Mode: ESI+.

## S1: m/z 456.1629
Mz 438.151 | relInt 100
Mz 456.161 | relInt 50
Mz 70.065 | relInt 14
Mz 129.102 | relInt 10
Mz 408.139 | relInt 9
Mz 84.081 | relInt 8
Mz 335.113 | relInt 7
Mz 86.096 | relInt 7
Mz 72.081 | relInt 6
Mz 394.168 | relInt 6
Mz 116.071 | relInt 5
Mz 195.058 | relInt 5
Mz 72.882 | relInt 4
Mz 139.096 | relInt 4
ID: Neutral losses: H2O to 438.151. Fragments with one fitting formula: 129.102 C6H13N2O+, 116.071 C5H10NO2+, 86.096 C5H12N+, 84.081 C5H10N+, 72.081 C4H10N+, 70.065 C4H8N+. No confident formula. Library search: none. Elutes at 1.0 min.

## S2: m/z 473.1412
Mz 455.130 | relInt 100 | ann C22H24NaO9+ loss of H2O
Mz 473.141 | relInt 92 | ann precursor
Mz 411.141 | relInt 90 | ann C21H24NaO7+ loss of CH2O3
Mz 383.145 | relInt 49 | ann C20H24NaO6+ loss of C2H2O4
Mz 409.125 | relInt 30 | ann C21H22NaO7+ loss of CH2O2 + H2O
Mz 429.150 | relInt 19 | ann C21H26NaO8+ loss of CO2
Mz 427.135 | relInt 7 | ann C21H24NaO8+ loss of CH2O2
Mz 381.131 | relInt 6 | ann C20H22NaO6+ loss of C2H4O4
Mz 393.132 | relInt 5 | ann C21H22NaO6+ loss of CH4O4
ID: Tentative composition C22H26NaO10+. Estimated probability 0.53. Elutes at 1.0 min.

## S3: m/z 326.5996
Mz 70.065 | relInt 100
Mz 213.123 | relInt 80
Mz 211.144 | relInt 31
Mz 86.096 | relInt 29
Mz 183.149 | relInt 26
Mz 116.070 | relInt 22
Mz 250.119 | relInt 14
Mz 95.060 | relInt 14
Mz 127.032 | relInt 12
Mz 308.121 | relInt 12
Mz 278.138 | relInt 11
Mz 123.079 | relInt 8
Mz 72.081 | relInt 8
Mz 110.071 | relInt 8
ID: Fragments with one fitting formula: 116.070 C5H10NO2+, 110.071 C5H8N3+, 95.060 C5H7N2+, 86.096 C5H12N+, 72.081 C4H10N+, 70.065 C4H8N+. No confident formula. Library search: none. Elutes at 1.0 min.

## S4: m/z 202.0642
Mz 202.064 | relInt 100 | ann precursor
Mz 128.040 | relInt 76
Mz 141.048 | relInt 72 | ann C6H9N2S+ loss of CH3NO2
Mz 185.038 | relInt 47 | ann C7H9N2O2S+ loss of NH3
Mz 156.059 | relInt 25 | ann C6H10N3S+ loss of CH2O2
Mz 139.032 | relInt 9 | ann C6H7N2S+ loss of CH5NO2
Mz 167.027 | relInt 8 | ann C7H7N2OS+ loss of H2O + NH3
Mz 157.042 | relInt 6 | ann C6H9N2OS+ loss of CH3NO
Mz 129.048 | relInt 6 | ann C5H9N2S+ loss of C2H3NO2
Mz 127.032 | relInt 4 | ann C5H7N2S+ loss of C2H5NO2
Mz 114.037 | relInt 4 | ann C5H8NS+ loss of C2H4N2O2
Mz 59.061 | relInt 3 | ann C2H7N2+
Mz 156.080 | relInt 3
Mz 186.069 | relInt 3
ID: [M+H]+ of C7H11N3O2S; best candidate, uncertain: Ovothiol A, Cn1cnc(S)c1CC(N)C(=O)O. Likely class: Carboxylic acids and derivatives. Estimated probability 0.54. Elutes at 1.0 min.
Candidates for C7H11N3O2S [M+H]+, with the chance of each: Ovothiol A, Cn1cnc(S)c1CC(N)C(=O)O (0.54); Cn1cnc(CC(N)C(=O)O)c1S (0.09); Cn1c(CC(N)C(=O)O)c[nH]c1=S (0.05); none of these (0.32)

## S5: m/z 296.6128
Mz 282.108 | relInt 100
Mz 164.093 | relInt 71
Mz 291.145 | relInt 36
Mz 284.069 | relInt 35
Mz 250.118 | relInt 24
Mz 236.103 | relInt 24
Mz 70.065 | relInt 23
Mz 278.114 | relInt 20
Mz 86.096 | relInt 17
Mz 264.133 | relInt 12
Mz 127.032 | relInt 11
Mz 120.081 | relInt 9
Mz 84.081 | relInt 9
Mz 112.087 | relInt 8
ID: Fragments with one fitting formula: 86.096 C5H12N+, 84.081 C5H10N+, 70.065 C4H8N+. No confident formula. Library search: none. Elutes at 1.0 min.

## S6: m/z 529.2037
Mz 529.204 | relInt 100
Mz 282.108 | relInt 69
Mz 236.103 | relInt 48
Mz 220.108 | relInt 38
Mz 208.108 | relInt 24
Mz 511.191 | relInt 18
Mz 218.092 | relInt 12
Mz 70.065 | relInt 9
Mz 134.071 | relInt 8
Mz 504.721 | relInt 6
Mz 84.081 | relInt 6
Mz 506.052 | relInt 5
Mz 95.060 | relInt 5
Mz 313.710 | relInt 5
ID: Fragments with one fitting formula: 134.071 C7H8N3+, 95.060 C5H7N2+, 84.081 C5H10N+, 70.065 C4H8N+. Ranked ion formulas (unconfirmed): C24H29N6O8+ 0.32. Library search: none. Elutes at 1.1 min.

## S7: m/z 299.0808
Mz 281.976 | relInt 100
Mz 61.011 | relInt 85 | ann C2H5S+
Mz 239.965 | relInt 83
Mz 163.042 | relInt 73 | ann C6H11O3S+
Mz 145.032 | relInt 65 | ann C6H9O2S+
Mz 75.026 | relInt 41 | ann C3H7S+
Mz 97.028 | relInt 41 | ann C5H5O2+
Mz 136.062 | relInt 33
Mz 137.046 | relInt 23 | ann C5H5N4O+
Mz 159.068 | relInt 21 | ann C10H9NO+•
Mz 267.117 | relInt 18
Mz 137.066 | relInt 17
Mz 281.132 | relInt 16
Mz 133.052 | relInt 14 | ann C8H7NO+•
ID: Ion formula C11H15N4O4S+; adduct and structure open. Likely class: 5'-deoxyribonucleosides. Estimated probability 0.95. Elutes at 1.1 min.

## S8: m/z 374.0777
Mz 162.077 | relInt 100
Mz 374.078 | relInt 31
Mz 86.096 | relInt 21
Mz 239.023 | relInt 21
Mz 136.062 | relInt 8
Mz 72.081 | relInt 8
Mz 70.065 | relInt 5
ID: Fragments with one fitting formula: 162.077 C7H8N5+, 136.062 C5H6N5+, 86.096 C5H12N+, 72.081 C4H10N+. No confident formula. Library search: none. Elutes at 1.2 min.

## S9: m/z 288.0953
Mz 288.095 | relInt 100 | ann precursor
Mz 85.065 | relInt 51 | ann C5H9O+
Mz 85.028 | relInt 11 | ann C4H5O2+
Mz 175.119 | relInt 7
Mz 70.065 | relInt 7 | ann C4H8N+
Mz 86.096 | relInt 7 | ann C5H12N+
Mz 229.107 | relInt 6
Mz 145.086 | relInt 6 | ann C7H13O3+
Mz 60.081 | relInt 5 | ann C3H10N+
Mz 72.081 | relInt 4 | ann C4H10N+
Mz 84.081 | relInt 3 | ann C5H10N+
Mz 67.054 | relInt 2 | ann C5H7+
Mz 271.176 | relInt 2
Mz 116.070 | relInt 2 | ann C5H10NO2+
ID: C12H15N3NaO4+; most likely C12H15N3O4 as [M+Na]+. No structure assigned. Another ion of the same compound would help confirm this. Estimated probability 0.82. Elutes at 1.2 min.

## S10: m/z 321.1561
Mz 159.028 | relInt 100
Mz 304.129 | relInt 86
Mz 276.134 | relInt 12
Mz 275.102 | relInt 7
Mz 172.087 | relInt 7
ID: Neutral losses: NH3 to 304.129, CH3NO to 276.134. Ranked ion formulas (unconfirmed): C15H21N4O4+ 0.74. If right, neutral C15H20N4O4, [M+H]+. Assuming C15H21N4O4+: main product ions: 304.129 C15H18N3O4+, 276.134 C14H18N3O3+, 275.102 C14H15N2O4+, 172.087 C10H10N3+. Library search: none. Elutes at 1.2 min.

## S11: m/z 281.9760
Mz 239.965 | relInt 100 | ann C9H7BrNO2+ loss of C2H2O
Mz 281.976 | relInt 45 | ann precursor
Mz 159.068 | relInt 35 | ann C10H9NO+•
Mz 133.052 | relInt 32 | ann C8H7NO+•
Mz 161.047 | relInt 17 | ann C9H7NO2+•
Mz 185.047 | relInt 9
Mz 203.057 | relInt 5
Mz 250.106 | relInt 5
ID: Tentative composition C11H9BrNO3+. Estimated probability 0.76. Elutes at 1.2 min.

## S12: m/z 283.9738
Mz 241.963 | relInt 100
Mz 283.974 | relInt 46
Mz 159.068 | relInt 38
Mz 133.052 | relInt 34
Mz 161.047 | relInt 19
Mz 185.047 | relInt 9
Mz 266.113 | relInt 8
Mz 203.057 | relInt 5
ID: Neutral losses: C2H2O to 241.963. Ranked ion formulas (unconfirmed): C11H11BrNOS+ 0.67. If right, neutral C11H10BrNOS, [M+H]+. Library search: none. Elutes at 1.2 min.

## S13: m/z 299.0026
Mz 281.976 | relInt 100 | ann C11H9BrNO3+ loss of NH3
Mz 239.965 | relInt 87 | ann C9H7BrNO2+ loss of C2H5NO
Mz 61.011 | relInt 68
Mz 163.042 | relInt 56
Mz 145.032 | relInt 49
Mz 75.026 | relInt 35
Mz 97.028 | relInt 33 | ann C5H5O2+
Mz 159.068 | relInt 22 | ann C10H9NO+•
Mz 137.046 | relInt 20
Mz 133.052 | relInt 17 | ann C8H7NO+•
Mz 103.021 | relInt 10
Mz 136.062 | relInt 10
Mz 161.047 | relInt 7
Mz 137.066 | relInt 6
ID: Tentative composition C11H12BrN2O3+. Another ion of the same compound would help confirm this. Estimated probability 0.64. Elutes at 1.2 min.

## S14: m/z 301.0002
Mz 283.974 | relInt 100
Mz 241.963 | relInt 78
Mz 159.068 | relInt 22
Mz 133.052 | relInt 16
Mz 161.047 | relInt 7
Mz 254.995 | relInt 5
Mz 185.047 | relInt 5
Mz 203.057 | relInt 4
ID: Neutral losses: NH3 to 283.974. Ranked ion formulas (unconfirmed): C11H14BrN2OS+ 0.54. If right, neutral C11H13BrN2OS, [M+H]+. Assuming C11H14BrN2OS+: fragment formulas: 283.974 C11H11BrNOS+, 241.963 C9H9BrNS+. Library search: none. Elutes at 1.2 min.

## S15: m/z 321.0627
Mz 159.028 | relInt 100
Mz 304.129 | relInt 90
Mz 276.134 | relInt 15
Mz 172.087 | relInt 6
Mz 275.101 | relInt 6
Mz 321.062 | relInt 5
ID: Ion formula C11H14N4NaO4S+; adduct and structure open. This scan alone may not settle the call. Much of the strong signal is not assigned to this ion. Elutes at 1.2 min.

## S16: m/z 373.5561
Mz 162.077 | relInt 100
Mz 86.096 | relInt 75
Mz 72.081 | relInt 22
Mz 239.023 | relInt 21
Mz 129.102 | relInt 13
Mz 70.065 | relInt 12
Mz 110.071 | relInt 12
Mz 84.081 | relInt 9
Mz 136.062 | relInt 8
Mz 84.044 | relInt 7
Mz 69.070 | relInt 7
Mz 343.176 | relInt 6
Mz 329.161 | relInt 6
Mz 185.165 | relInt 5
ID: Fragments with one fitting formula: 162.077 C7H8N5+, 136.062 C5H6N5+, 129.102 C6H13N2O+, 110.071 C5H8N3+, 86.096 C5H12N+, 84.081 C5H10N+, 84.044 C4H6NO+, 72.081 C4H10N+, 70.065 C4H8N+, 69.070 C5H9+. No confident formula. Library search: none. Elutes at 1.2 min.

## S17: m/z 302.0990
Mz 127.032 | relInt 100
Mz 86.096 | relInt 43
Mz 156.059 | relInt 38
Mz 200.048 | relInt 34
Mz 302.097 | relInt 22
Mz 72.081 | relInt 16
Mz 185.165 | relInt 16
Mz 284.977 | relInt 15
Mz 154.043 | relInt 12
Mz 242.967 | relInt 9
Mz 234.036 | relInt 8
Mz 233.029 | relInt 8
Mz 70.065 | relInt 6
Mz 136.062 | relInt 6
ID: Fragments with one fitting formula: 136.062 C5H6N5+, 86.096 C5H12N+, 72.081 C4H10N+, 70.065 C4H8N+. Ranked ion formulas (unconfirmed): C12H20N3O2S2+ 0.34. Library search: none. Elutes at 1.3 min.

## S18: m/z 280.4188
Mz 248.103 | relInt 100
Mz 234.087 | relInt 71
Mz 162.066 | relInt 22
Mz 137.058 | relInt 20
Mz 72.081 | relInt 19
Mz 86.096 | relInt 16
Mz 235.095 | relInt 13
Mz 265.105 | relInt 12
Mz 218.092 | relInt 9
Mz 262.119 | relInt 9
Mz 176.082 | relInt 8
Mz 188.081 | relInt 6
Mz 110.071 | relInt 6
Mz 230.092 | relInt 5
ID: Fragments with one fitting formula: 72.081 C4H10N+. No confident formula. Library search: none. Elutes at 1.3 min.

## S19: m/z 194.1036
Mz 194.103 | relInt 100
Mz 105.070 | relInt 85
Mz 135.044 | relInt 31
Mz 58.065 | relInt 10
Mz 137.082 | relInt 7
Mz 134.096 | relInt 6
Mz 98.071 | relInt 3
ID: Tentative composition C8H12N5O+. The call may need more than this one scan. Elutes at 1.3 min.

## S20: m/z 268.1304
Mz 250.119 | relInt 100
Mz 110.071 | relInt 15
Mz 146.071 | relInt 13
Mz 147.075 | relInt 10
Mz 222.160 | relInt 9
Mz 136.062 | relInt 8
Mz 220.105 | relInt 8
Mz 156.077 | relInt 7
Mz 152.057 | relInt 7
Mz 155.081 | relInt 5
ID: Neutral losses: H2O to 250.119. Fragments with one fitting formula: 156.077 C6H10N3O2+, 146.071 C8H8N3+, 136.062 C5H6N5+, 110.071 C5H8N3+. Ranked ion formulas (unconfirmed): C10H23NO5P+ 0.10. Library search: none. Elutes at 1.3 min.

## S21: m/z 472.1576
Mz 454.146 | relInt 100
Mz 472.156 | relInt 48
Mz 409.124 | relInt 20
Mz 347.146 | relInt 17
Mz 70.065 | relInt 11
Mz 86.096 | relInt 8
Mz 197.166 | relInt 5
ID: Neutral losses: H2O to 454.146. Ranked ion formulas (unconfirmed): C22H27NNaO9+ 0.58; C28H26NO4S+ 0.35. If right, neutral C22H27NO9, [M+Na]+. Assuming C22H27NNaO9+: peaks explained: 454.146 C22H25NNaO8+, 409.124 C21H22NaO7+, 347.146 C17H24NaO6+, 86.096 C5H12N+, 70.065 C4H8N+. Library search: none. Elutes at 1.3 min.

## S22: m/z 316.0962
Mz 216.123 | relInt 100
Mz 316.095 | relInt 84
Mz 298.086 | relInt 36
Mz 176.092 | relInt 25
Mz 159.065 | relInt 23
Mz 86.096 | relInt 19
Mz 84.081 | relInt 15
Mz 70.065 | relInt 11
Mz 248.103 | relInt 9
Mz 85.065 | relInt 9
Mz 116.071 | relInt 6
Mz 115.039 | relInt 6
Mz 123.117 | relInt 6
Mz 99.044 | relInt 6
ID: Neutral losses: H2O to 298.086. Ranked ion formulas (unconfirmed): C12H18N3O5S+ 0.81. If right, neutral C12H17N3O5S, [M+H]+. Assuming C12H18N3O5S+: main product ions: 298.086 C12H16N3O4S+, 248.103 C12H14N3O3+, 216.123 C10H18NO4+, 176.092 C7H14NO4+, 159.065 C7H11O4+, 123.117 C9H15+, 116.071 C5H10NO2+, 115.039 C5H7O3+, 99.044 C5H7O2+, 86.096 C5H12N+, 85.065 C5H9O+, 84.081 C5H10N+, 70.065 C4H8N+. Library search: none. Elutes at 1.3 min.

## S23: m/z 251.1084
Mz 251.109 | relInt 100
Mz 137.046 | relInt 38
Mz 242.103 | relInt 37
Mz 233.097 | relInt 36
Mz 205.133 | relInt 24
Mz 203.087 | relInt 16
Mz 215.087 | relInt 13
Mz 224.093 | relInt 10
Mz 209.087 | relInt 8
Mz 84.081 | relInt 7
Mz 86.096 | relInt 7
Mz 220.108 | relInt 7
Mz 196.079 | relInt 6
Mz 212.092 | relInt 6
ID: Neutral losses: H2O to 233.097, 2 H2O to 215.087. No confident formula. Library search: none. Elutes at 1.3 min.

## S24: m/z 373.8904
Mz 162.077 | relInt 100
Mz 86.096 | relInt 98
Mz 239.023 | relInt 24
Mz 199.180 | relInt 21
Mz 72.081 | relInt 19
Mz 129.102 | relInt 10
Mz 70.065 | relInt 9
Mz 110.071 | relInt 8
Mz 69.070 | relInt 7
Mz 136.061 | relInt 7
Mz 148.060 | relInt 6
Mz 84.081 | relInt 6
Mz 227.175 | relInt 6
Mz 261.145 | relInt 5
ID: Fragments with one fitting formula: 162.077 C7H8N5+, 148.060 C5H10NO4+, 136.061 C5H6N5+, 129.102 C6H13N2O+, 110.071 C5H8N3+, 86.096 C5H12N+, 84.081 C5H10N+, 72.081 C4H10N+, 70.065 C4H8N+, 69.070 C5H9+. No confident formula. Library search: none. Elutes at 1.4 min.

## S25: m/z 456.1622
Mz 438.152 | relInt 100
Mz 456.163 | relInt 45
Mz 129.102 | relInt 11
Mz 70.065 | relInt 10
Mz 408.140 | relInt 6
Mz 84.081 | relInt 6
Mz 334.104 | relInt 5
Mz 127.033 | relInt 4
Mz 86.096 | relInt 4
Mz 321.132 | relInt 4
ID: Neutral losses: H2O to 438.152. Fragments with one fitting formula: 129.102 C6H13N2O+, 84.081 C5H10N+, 70.065 C4H8N+. Ranked ion formulas (unconfirmed): C20H22N7O6+ 0.48; C19H26N3O10+ 0.12. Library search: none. Elutes at 1.4 min.

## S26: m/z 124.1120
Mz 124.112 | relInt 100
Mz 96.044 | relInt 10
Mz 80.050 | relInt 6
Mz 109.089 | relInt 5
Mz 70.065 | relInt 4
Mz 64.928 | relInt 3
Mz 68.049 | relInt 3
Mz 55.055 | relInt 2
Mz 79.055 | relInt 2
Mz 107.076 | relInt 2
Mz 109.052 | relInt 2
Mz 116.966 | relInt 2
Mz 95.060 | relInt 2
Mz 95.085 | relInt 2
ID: Tentative composition C8H14N+. Elutes at 1.4 min.

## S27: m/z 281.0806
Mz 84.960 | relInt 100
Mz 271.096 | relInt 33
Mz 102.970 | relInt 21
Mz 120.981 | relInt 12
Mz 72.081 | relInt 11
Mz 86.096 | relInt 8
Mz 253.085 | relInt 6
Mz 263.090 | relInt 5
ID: Likely calcium adduct ion: CaC11H17N2O4+. Estimated probability 0.61. Elutes at 1.4 min.

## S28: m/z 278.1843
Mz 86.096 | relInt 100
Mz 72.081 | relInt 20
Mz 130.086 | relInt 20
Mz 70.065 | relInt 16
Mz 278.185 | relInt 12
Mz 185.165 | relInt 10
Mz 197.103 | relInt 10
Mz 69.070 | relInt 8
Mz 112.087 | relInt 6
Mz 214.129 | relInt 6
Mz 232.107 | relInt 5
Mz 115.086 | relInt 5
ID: Fragments with one fitting formula: 130.086 C6H12NO2+, 115.086 C5H11N2O+, 112.087 C5H10N3+, 86.096 C5H12N+, 72.081 C4H10N+, 70.065 C4H8N+, 69.070 C5H9+. No confident formula. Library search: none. Elutes at 1.4 min.

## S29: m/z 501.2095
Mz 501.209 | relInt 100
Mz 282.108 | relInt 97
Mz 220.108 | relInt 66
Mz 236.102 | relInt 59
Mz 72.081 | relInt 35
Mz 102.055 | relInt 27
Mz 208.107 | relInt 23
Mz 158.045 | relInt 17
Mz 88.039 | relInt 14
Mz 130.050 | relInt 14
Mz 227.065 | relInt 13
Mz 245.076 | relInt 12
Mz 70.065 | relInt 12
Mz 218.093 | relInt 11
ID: Fragments with one fitting formula: 158.045 C6H8NO4+, 130.050 C5H8NO3+, 102.055 C4H8NO2+, 88.039 C3H6NO2+, 72.081 C4H10N+, 70.065 C4H8N+. No confident formula. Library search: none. Elutes at 1.4 min.

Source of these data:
Source given for the study: environmental samples
MS platform: Q Exactive
Study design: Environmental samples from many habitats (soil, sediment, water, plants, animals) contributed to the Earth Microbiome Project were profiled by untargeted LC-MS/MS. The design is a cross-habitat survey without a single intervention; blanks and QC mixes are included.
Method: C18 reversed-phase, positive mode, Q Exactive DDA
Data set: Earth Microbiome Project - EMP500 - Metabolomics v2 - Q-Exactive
